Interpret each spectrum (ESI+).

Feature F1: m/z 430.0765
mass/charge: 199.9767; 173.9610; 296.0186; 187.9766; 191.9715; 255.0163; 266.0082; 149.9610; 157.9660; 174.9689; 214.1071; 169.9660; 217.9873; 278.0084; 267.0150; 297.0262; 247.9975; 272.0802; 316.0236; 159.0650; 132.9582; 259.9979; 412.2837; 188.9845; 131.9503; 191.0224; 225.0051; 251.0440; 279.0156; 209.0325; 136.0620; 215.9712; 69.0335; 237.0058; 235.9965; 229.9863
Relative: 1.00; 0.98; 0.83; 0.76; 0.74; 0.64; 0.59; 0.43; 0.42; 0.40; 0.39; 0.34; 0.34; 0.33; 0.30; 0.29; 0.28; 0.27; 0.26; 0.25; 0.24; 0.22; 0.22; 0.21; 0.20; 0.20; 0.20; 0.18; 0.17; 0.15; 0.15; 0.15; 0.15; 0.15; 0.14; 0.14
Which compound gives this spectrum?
Low-mass fragments fit 159.0650 C7H11O4+, 136.0620 C5H6N5+, 69.0335 C4H5O+. Retention 20 s.

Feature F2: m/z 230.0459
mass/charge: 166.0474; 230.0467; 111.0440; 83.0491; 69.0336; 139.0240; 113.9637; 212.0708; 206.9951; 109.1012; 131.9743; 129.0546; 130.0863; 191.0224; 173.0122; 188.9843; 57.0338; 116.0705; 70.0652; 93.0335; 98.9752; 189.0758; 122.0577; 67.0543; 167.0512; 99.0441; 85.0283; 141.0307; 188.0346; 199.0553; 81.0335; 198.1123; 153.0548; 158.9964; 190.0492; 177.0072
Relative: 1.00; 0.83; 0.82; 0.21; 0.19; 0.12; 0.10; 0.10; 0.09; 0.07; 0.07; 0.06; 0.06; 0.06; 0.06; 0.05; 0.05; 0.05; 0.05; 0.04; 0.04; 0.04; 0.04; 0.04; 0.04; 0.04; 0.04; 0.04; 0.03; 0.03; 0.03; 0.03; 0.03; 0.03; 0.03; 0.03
ion: C6H9NNaO3+; precursor; C6H7O2+; C5H7O+; C4H5O+; -; C3NO2S+; -; -; -; C3H2NO3S+; C6H9O3+; C6H12NO2+; -; -; -; C3H5O+; C5H10NO2+; C4H8N+; C6H5O+; H3O4S+; -; C5H9NNaO+; C5H7+; -; -; -; -; -; -; -; -; -; -; -; -
Which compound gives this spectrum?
C7H13NNaO4S+; most likely C7H13NO4S as [M+Na]+. No structure assigned. A better scan would help confirm this. Retention 19 s.

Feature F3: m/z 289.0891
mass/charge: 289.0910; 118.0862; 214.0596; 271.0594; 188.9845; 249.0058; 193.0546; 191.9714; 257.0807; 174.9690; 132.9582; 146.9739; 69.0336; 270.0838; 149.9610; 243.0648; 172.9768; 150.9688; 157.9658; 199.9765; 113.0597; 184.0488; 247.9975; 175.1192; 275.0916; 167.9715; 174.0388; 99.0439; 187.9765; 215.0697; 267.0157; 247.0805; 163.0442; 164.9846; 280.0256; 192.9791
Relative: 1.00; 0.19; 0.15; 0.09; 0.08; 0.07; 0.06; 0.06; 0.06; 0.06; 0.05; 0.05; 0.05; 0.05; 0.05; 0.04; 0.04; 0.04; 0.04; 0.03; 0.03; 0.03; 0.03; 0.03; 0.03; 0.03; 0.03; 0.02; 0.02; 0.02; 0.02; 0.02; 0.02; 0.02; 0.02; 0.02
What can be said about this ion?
Low-mass fragments fit 118.0862 C5H12NO2+, 113.0597 C6H9O2+, 99.0439 C5H7O2+, 69.0336 C4H5O+. Retention 21 s.

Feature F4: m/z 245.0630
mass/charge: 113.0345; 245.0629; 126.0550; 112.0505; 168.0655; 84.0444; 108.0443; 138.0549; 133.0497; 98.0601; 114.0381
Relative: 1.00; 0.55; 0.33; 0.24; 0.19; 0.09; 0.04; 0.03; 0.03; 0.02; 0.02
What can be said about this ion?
Composition C8H14NaO7+; not identified further. This ion alone may not settle the call. Some main peaks are unassigned, so the spectrum may be mixed. Retention 21 s.

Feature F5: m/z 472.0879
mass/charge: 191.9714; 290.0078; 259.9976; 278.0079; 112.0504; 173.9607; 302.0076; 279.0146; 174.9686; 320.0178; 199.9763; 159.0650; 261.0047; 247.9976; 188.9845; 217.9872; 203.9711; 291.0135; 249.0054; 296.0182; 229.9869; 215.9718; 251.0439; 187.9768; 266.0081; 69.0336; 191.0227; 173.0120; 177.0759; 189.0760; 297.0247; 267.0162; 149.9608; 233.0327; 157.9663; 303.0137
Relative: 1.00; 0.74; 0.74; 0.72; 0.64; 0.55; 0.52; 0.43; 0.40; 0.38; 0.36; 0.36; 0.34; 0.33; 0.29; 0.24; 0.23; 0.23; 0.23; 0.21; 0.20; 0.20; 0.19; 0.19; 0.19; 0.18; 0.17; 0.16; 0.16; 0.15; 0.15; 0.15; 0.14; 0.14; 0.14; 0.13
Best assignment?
Likely iron adduct ion: FeC16H24N4O9+. Retention 21 s.

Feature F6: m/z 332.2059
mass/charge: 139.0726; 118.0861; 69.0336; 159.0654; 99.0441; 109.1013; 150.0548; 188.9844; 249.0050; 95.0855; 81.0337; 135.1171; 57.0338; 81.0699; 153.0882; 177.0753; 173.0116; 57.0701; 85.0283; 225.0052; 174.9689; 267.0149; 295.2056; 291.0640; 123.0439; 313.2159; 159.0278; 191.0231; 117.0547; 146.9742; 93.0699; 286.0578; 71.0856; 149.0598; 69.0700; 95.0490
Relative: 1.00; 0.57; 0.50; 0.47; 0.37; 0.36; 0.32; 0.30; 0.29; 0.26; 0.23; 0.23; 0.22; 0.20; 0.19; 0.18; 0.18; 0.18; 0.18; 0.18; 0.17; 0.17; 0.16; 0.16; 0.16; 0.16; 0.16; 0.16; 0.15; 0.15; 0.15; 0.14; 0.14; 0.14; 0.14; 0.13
ion: -; -; C4H5O+; C7H11O4+; C5H7O2+; C8H13+; C8H8NO2+; -; -; C7H11+; C5H5O+; C10H15+; C3H5O+; C6H9+; -; C7H13O5+; -; C4H9+; C4H5O2+; -; -; -; -; -; C7H7O2+; -; C6H7O5+; -; C5H9O3+; -; C7H9+; -; C5H11+; C9H9O2+; C5H9+; C6H7O+
Identity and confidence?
Tentative composition C16H30NO6+. A better scan would help confirm this. Retention 22 s.

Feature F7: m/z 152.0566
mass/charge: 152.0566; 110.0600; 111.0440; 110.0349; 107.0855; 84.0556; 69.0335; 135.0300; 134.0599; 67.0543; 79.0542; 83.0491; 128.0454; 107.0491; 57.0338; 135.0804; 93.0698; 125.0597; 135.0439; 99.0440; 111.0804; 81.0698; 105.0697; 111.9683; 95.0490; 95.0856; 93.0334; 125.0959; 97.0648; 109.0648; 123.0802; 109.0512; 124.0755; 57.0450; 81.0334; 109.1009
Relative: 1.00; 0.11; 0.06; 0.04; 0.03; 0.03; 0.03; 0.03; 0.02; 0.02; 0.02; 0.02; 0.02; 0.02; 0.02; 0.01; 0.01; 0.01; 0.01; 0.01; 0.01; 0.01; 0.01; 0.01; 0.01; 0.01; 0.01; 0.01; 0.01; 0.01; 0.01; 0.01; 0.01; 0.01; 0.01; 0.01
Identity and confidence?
Tentative composition C5H6N5O+. Retention 23 s.

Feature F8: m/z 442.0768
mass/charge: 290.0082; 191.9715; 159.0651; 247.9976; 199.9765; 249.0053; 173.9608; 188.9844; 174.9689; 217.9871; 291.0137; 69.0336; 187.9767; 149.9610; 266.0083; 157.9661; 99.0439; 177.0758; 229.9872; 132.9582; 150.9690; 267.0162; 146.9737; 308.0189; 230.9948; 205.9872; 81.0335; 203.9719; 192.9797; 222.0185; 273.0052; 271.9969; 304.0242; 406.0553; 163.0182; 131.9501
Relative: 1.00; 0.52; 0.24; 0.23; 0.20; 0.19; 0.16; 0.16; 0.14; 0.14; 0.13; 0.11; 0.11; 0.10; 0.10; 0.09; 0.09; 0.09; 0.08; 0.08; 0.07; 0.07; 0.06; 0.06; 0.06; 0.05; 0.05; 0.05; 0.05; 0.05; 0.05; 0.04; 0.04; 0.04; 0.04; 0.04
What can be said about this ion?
Low-mass fragments fit 159.0651 C7H11O4+, 99.0439 C5H7O2+, 81.0335 C5H5O+, 69.0336 C4H5O+. Retention 20 s.

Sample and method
Organism or sample type: Alternaria
Instrument: Q Exactive
Time: 3 weeks
Method: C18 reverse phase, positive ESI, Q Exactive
Material: fungal culture extract
Extract: ethyl acetate
Project: Chemical and Genetic Fungal Diversity
